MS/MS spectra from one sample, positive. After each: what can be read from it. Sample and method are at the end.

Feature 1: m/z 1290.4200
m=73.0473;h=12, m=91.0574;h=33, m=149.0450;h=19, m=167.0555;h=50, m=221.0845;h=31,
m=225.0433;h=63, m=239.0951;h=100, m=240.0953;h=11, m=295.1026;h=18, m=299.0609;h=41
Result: Likely siloxane background ion. RT 368 s.

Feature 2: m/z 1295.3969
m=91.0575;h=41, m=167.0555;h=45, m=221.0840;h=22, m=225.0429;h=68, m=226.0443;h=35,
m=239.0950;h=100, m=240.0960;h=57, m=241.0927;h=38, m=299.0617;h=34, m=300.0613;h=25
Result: Likely siloxane background ion. RT 385 s.

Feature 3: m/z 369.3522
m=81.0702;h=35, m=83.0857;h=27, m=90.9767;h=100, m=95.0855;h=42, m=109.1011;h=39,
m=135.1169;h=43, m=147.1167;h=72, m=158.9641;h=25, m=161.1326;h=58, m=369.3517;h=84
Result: The ion is C27H45+. Likely class: Steroids and steroid derivatives. RT 405 s.
Peaks:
  m/z 81.0702 C6H9+
  m/z 83.0857 C6H11+
  m/z 95.0855 C7H11+
  m/z 109.1011 C8H13+
  m/z 135.1169 C10H15+
  m/z 147.1167 C11H15+
  m/z 161.1326 C12H17+
  m/z 369.3517 precursor

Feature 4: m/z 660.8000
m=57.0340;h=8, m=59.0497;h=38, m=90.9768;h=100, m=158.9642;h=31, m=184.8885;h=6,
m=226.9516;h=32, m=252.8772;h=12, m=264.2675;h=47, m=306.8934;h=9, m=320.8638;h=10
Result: Likely inorganic or metal-containing ion. RT 463 s.

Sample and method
Source: Homo sapiens
Acquired on: Q Exactive
Run details: method: C18 reverse phase, positive ESI, Q Exactive; material: feces; extract: ethanol-water (9:1); time: day 5
